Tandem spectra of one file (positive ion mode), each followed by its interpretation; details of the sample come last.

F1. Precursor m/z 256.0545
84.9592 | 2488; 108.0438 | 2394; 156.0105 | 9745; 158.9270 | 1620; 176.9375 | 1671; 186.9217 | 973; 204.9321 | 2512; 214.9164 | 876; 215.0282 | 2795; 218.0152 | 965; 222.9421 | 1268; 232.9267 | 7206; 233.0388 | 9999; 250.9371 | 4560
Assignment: No formula scored well. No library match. Elutes at 231 s.

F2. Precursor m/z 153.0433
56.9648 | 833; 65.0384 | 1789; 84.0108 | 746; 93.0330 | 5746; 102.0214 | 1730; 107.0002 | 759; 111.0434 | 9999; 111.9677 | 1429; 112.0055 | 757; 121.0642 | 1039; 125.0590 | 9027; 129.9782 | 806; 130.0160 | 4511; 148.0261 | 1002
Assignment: Fragments with one fitting formula: 111.0434 C6H7O2+, 93.0330 C6H5O+. No formula scored well. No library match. Elutes at 273 s.

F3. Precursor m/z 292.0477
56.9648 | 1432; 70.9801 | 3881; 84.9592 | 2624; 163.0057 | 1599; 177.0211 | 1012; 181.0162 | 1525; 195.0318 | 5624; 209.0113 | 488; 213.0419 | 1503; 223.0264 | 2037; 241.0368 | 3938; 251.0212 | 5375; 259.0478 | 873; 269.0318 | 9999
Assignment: Reads as calcium adduct ion (CaC12H14NO5+). Elutes at 273 s.

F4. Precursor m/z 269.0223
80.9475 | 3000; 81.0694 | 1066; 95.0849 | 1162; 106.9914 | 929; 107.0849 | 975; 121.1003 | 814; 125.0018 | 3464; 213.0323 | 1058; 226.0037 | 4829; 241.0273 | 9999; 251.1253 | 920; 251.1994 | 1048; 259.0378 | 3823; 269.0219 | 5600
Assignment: Neutral losses: CO to 241.0273. No formula scored well. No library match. Elutes at 232 s.

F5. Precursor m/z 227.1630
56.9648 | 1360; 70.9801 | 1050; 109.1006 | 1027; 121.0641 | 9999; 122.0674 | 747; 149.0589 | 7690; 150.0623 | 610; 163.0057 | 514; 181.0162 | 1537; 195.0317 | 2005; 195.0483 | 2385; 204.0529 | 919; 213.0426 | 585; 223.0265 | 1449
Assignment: Best ion formula, uncertain: C13H23O3+. Much of the strong signal is not assigned to this ion. Elutes at 272 s.

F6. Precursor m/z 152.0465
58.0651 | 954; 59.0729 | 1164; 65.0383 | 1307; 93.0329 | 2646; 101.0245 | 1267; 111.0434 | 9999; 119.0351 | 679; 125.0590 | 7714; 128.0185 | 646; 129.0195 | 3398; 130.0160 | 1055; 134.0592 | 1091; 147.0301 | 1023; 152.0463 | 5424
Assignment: Fragments with one fitting formula: 111.0434 C6H7O2+, 93.0329 C6H5O+, 58.0651 C3H8N+. No formula scored well. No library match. Elutes at 243 s.

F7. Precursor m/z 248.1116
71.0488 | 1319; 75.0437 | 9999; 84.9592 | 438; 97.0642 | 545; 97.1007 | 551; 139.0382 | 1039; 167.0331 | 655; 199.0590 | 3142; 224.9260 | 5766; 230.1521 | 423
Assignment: Fragments with one fitting formula: 97.1007 C7H13+, 97.0642 C6H9O+, 75.0437 C3H7O2+, 71.0488 C4H7O+. No formula scored well. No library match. Elutes at 260 s.

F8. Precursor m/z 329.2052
98.9837 | 443; 130.0858 | 672 = C6H12NO2+ loss of C10H17NO3; 137.0590 | 9999 = C8H9O2+ loss of C8H20N2O3; 142.0855 | 1802 = C7H12NO2+ loss of C9H17NO3; 226.8921 | 562; 232.9262 | 572; 237.9073 | 592; 250.9369 | 492; 264.8709 | 1079; 266.1372 | 2593 = C14H20NO4+ loss of C2H9NO; 282.8820 | 1034; 301.0040 | 1064
Assignment: Best ion formula, uncertain: C16H29N2O5+. Elutes at 223 s.

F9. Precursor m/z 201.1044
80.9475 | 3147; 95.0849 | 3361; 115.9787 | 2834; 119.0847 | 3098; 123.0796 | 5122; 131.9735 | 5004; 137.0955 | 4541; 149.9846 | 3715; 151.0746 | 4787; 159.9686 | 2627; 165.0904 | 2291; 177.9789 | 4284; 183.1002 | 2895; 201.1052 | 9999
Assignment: Fragments with one fitting formula: 137.0955 C9H13O+, 123.0796 C8H11O+, 95.0849 C7H11+. No formula scored well. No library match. Elutes at 235 s.

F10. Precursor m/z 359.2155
127.0748 | 489 = C7H11O2+; 137.0590 | 9999 = C8H9O2+; 144.1010 | 2070 = C7H14NO2+; 248.1266 | 546 = C14H18NO3+ loss of C3H13NO3; 280.1528 | 1191 = C15H22NO4+ loss of C2H9NO2
Assignment: Best ion formula, uncertain: C17H31N2O6+. Elutes at 245 s.

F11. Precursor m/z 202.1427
69.0695 | 596 = C5H9+ loss of C5H11NO3; 81.0694 | 673 = C6H9+ loss of C4H11NO3; 93.0693 | 716 = C7H9+ loss of C3H11NO3; 97.1006 | 971 = C7H13+ loss of C3H7NO3; 101.9493 | 447; 107.0848 | 614 = C8H11+ loss of C2H9NO3; 111.1162 | 446 = C8H15+ loss of C2H5NO3; 121.1004 | 3469 = C9H13+ loss of CH7NO3; 138.1270 | 1594 = C9H16N+ loss of CH2O2 + H2O; 139.1110 | 2463 = C9H15O+ loss of CH5NO2; 149.0952 | 1088 = C10H13O+ loss of 2 H2O + NH3; 156.1374 | 1664 = C9H18NO+ loss of CH2O2; 167.1056 | 898 = C10H15O2+ loss of H2O + NH3; 184.1322 | 9999 = C10H18NO2+ loss of H2O
Assignment: Tentatively 10-amino-10-oxodecanoic acid, NC(=O)CCCCCCCCC(=O)O (C10H19NO3, [M+H]+). Elutes at 278 s.
Candidates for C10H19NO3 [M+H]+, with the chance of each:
- 10-amino-10-oxodecanoic acid, NC(=O)CCCCCCCCC(=O)O, p=61%
- 8-amino-3,6-dimethyl-8-oxooctanoic acid, CC(CCC(C)CC(=O)O)CC(N)=O, p=8%
- none of these, p=31%

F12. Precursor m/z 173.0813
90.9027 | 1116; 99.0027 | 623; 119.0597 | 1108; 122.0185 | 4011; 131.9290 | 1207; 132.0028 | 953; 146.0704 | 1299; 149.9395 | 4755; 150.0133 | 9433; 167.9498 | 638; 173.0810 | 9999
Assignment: Neutral losses: HCN to 146.0704. Fragments with one fitting formula: 146.0704 C8H8N3+, 119.0597 C7H7N2+. No formula scored well. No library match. Elutes at 292 s.

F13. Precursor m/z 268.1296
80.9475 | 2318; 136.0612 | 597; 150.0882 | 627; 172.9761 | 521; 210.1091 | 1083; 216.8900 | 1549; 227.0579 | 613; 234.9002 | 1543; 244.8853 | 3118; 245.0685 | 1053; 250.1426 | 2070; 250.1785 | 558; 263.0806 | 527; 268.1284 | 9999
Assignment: Fragments with one fitting formula: 136.0612 C5H6N5+. Possible markers: 136.0612 (protonated adenine). No formula scored well. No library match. Elutes at 285 s.

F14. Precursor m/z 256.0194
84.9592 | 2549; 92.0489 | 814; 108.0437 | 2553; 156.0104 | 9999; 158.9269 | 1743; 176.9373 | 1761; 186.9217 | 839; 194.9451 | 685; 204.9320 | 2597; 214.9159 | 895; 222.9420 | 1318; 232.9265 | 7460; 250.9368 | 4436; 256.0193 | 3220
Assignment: Tentatively Sulfathiazole, Nc1ccc(S(=O)(=O)Nc2nccs2)cc1 (C9H9N3O2S2, [M+H]+). Much of the strong signal is not assigned to this ion. Elutes at 291 s.

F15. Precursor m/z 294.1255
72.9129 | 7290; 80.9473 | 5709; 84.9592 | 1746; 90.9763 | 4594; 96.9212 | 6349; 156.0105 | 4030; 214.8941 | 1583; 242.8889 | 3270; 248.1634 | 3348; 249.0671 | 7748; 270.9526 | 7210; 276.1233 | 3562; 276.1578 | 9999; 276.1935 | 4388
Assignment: Neutral losses: C2H7N to 249.0671. No formula scored well. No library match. Elutes at 249 s.

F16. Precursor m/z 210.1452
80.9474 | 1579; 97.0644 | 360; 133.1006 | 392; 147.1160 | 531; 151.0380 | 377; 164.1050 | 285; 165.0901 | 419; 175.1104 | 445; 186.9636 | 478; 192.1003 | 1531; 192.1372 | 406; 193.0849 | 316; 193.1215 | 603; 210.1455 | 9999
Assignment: The ion is C10H21NNaO2+. Another ion of the same compound would help confirm this. Elutes at 285 s.

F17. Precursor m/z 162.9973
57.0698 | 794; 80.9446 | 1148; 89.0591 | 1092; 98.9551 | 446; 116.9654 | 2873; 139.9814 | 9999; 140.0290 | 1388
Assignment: Reads as inorganic or metal-containing ion. Elutes at 302 s.

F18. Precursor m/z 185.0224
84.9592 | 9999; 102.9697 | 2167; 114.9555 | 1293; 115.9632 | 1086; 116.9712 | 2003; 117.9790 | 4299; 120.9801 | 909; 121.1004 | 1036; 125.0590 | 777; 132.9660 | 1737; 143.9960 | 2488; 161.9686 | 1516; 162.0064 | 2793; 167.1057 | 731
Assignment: Reads as inorganic or metal-containing ion. A better scan would help confirm this. Elutes at 224 s.

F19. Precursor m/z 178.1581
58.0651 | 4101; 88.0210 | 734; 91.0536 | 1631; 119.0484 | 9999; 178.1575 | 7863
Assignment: Best ion formula, uncertain: C12H20N+. Elutes at 292 s.

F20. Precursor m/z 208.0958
84.9592 | 3308; 102.9697 | 679; 106.0646 | 8886 = C7H8N+ loss of C4H6O3; 121.0641 | 4826 = C8H9O+ loss of C3H5NO2; 122.0674 | 402; 125.9855 | 612; 143.9961 | 1483; 148.0749 | 6171 = C9H10NO+ loss of C2H4O2; 149.0589 | 9999 = C9H9O2+ loss of C2H5NO; 166.0853 | 2981 = C9H12NO2+ loss of C2H2O; 184.9683 | 1455; 190.1214 | 523; 208.0957 | 863 = C11H14NO3+ precursor
Assignment: C11H14NO3+; most likely C11H13NO3 as [M+H]+. No structure assigned. Elutes at 272 s.
Candidates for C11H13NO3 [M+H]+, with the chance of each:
- N-acetyl-2-phenylglycine methyl ester, COC(=O)C(NC(C)=O)c1ccccc1, p=14%
- none of these, p=86%

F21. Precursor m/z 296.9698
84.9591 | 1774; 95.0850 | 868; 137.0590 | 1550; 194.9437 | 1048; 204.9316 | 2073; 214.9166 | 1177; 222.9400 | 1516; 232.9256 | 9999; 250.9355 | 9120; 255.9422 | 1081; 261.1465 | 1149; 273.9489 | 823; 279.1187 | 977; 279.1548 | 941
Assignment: Fragments with one fitting formula: 95.0850 C7H11+. No formula scored well. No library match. Elutes at 290 s.

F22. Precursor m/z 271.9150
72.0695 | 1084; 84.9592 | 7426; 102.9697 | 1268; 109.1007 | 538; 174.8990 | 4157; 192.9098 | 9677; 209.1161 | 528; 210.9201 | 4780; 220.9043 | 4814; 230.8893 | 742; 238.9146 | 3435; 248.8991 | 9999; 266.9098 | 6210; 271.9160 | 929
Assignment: Reads as inorganic or metal-containing ion. Elutes at 255 s.

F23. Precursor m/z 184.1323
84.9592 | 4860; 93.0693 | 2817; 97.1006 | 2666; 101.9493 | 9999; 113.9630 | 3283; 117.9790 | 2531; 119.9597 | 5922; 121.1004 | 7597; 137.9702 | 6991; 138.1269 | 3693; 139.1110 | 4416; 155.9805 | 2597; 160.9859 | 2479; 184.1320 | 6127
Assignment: Best ion formula, uncertain: C10H18NO2+. Much of the strong signal is not assigned to this ion. Elutes at 277 s.

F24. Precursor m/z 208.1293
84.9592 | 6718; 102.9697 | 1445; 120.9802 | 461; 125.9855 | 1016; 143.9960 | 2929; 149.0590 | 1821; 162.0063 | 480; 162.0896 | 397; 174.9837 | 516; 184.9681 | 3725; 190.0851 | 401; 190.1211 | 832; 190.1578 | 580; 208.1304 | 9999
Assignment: The ion is C10H19NNaO2+. Another ion of the same compound would help confirm this. Much of the strong signal is not assigned to this ion. Elutes at 298 s.

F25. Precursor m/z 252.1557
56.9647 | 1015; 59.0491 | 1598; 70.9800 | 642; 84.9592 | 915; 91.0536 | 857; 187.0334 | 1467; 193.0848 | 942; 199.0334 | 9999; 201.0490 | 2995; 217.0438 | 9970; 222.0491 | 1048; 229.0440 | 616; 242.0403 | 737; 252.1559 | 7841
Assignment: The ion is C12H23NNaO3+. Another ion of the same compound would help confirm this. Much of the strong signal is not assigned to this ion. Elutes at 271 s.

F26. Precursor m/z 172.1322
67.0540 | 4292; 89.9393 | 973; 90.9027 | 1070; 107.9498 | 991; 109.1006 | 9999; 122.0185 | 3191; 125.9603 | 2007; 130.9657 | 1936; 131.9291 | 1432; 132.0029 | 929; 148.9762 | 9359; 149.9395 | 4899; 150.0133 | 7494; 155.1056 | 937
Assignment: Best ion formula, uncertain: C9H18NO2+. Much of the strong signal is not assigned to this ion. Elutes at 248 s.

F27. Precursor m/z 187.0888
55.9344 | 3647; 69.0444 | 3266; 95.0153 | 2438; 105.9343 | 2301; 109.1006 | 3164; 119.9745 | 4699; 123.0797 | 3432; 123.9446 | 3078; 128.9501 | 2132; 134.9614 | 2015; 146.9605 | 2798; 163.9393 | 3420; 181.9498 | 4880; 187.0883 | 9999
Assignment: Fragments with one fitting formula: 123.0797 C8H11O+, 109.1006 C8H13+, 69.0444 C3H5N2+. No formula scored well. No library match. Elutes at 235 s.

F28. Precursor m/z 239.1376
84.9592 | 1494; 89.0591 | 2937; 105.0329 | 9999 = C7H5O+ loss of C5H14N2O2; 133.0851 | 973; 134.0591 | 412 = C8H8NO+ loss of C4H11NO2; 162.0539 | 1561 = C9H8NO2+ loss of C3H11NO; 194.0801 | 3820 = C10H12NO3+ loss of C2H7N; 216.9500 | 1183; 221.1155 | 424; 234.9600 | 1373
Assignment: Best ion formula, uncertain: C12H19N2O3+. Another ion of the same compound would help confirm this. Elutes at 244 s.

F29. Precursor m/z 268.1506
194.1141 | 9999 = C9H17NNaO2+ loss of C3H6O2; 227.0577 | 742; 245.0682 | 1764; 250.1402 | 1210 = C12H21NNaO3+ loss of H2O; 263.0787 | 1016; 268.1505 | 2827 = C12H23NNaO4+ precursor
Assignment: Best ion formula, uncertain: C12H23NNaO4+. Elutes at 298 s.

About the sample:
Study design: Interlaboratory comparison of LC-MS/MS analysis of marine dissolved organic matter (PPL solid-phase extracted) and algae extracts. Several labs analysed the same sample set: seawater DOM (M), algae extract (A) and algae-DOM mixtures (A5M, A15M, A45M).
Method: laboratory 30
Run type: pooled QC
Study: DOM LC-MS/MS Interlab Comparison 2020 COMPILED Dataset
